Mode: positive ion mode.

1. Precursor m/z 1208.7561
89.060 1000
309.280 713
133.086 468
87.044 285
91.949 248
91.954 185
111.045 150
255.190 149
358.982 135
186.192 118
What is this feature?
Fragments with one fitting formula: 89.060 C4H9O2+, 87.044 C4H7O2+. Observed at 187 s. Energy setting: 27.5.

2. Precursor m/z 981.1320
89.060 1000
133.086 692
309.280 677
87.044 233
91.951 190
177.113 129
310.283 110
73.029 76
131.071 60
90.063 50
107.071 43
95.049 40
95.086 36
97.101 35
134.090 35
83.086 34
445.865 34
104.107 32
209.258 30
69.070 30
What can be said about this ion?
Fragments with one fitting formula: 89.060 C4H9O2+, 87.044 C4H7O2+, 73.029 C3H5O2+. Observed at 196 s. Energy setting: 27.5.

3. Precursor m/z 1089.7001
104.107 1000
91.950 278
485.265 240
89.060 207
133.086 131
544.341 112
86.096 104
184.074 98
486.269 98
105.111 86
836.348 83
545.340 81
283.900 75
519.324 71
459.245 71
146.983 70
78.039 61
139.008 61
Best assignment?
Fragments with one fitting formula: 104.107 C5H14NO+, 89.060 C4H9O2+, 86.096 C5H12N+. Observed at 201 s. Energy setting: 27.5.

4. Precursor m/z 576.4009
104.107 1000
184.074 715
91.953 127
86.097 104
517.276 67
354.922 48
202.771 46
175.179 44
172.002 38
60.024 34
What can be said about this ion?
Probably LPC 22:2, C30H58NO7P, as [M+H]+. The spectrum may be mixed. Observed at 261 s. Energy setting: 27.5.
Fragment ions: m/z 184.074 C5H15NO4P+ | m/z 104.107 C5H14NO+ | m/z 86.097 C5H12N+

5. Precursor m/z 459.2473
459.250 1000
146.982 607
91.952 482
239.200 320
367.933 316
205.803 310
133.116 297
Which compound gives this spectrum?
Tentatively the lipid LPA 18:1 (C21H41O7P, [M+Na]+). Observed at 286 s. Energy setting: 27.5.
Fragment ions: m/z 459.250 C21H41NaO7P+ precursor | m/z 146.982 C2H5NaO4P+

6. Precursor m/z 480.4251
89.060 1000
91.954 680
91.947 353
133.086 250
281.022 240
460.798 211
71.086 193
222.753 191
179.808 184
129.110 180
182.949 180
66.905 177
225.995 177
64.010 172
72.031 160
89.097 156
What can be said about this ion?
Ion formula probably C26H58NO6+. The call may need more than this one scan. Much of the strong signal is not assigned to this ion. Observed at 294 s. Energy setting: 27.5.

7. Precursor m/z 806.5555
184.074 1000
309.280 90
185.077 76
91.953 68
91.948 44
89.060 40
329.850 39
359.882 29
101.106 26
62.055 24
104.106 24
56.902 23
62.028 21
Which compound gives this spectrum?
Tentatively the lipid PC 38:7 (C46H78NO8P, [M+H]+). The selected precursor is its M+2 isotope peak. Observed at 404 s. Energy setting: 27.5.

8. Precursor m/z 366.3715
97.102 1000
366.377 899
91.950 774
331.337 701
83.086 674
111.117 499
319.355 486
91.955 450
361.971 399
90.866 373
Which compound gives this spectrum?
Ion formula probably C24H48NO+. Observed at 436 s. Energy setting: 27.5.
Fragment ions: m/z 366.377 C24H48NO+ precursor | m/z 331.337 C24H43+ loss of H2O + NH3 | m/z 111.117 C8H15+ | m/z 97.102 C7H13+ | m/z 83.086 C6H11+

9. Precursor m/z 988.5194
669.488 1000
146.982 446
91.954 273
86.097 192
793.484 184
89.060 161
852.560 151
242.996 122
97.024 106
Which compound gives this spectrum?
Fragments with one fitting formula: 89.060 C4H9O2+, 86.097 C5H12N+. Observed at 448 s. Energy setting: 27.5.

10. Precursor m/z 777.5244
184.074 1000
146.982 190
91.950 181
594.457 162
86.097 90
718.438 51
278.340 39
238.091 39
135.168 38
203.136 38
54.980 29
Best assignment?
Ion formula probably C42H76NNaO8P+. The selected precursor is its M+1 isotope peak. Observed at 451 s. Energy setting: 27.5.

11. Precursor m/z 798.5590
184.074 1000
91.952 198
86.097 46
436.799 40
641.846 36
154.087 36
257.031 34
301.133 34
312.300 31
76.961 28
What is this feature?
Probably PC 36:4;O, C44H80NO9P, as [M+H]+. Observed at 457 s. Energy setting: 27.5.
Fragment ions: m/z 184.074 C5H15NO4P+ | m/z 86.097 C5H12N+

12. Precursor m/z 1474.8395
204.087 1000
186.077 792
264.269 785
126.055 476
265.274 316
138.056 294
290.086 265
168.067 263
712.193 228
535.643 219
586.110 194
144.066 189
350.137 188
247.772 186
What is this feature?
Fragments with one fitting formula: 144.066 C6H10NO3+, 138.056 C7H8NO2+. Observed at 457 s. Energy setting: 27.5.

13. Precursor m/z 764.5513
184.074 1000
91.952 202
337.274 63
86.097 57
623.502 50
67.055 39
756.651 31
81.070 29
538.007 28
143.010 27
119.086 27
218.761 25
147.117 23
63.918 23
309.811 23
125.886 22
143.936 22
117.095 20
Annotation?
Tentatively the lipid PC O-36:6 (C44H78NO7P, [M+H]+). Observed at 474 s. Energy setting: 27.5.
Fragment ions: m/z 337.274 C21H37O3+ | m/z 184.074 C5H15NO4P+ | m/z 86.097 C5H12N+

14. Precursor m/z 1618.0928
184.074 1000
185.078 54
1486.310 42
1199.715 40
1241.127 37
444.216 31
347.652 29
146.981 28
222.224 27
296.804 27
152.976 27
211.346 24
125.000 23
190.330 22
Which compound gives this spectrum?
Probably PC 36:4;O, C44H80NO9P, as [2M+Na]+. Another ion of the same compound would help confirm this. Observed at 484 s. Energy setting: 27.5.

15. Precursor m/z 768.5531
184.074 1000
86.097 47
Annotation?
Likely formula C43H78NO8P ([M+H]+, ion C43H79NO8P+). Likely class: Glycerophospholipids. Observed at 487 s. Energy setting: 27.5.
Fragment ions: m/z 184.074 C5H15NO4P+ | m/z 86.097 C5H12N+

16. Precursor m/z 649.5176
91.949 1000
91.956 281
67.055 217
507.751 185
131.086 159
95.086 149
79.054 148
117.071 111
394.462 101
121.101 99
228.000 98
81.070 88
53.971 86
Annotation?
Ion formula probably C41H70NaO4+. Another ion of the same compound would help confirm this. Much of the strong signal is not assigned to this ion. Observed at 542 s. Energy setting: 27.5.

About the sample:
Source: Mus musculus
Acquired on: Thermo Q Exactive Orbitrap
This injection: material: blood plasma; medium: high-fat diet; treatment: dimethyl fumarate; diet: HFD
Study: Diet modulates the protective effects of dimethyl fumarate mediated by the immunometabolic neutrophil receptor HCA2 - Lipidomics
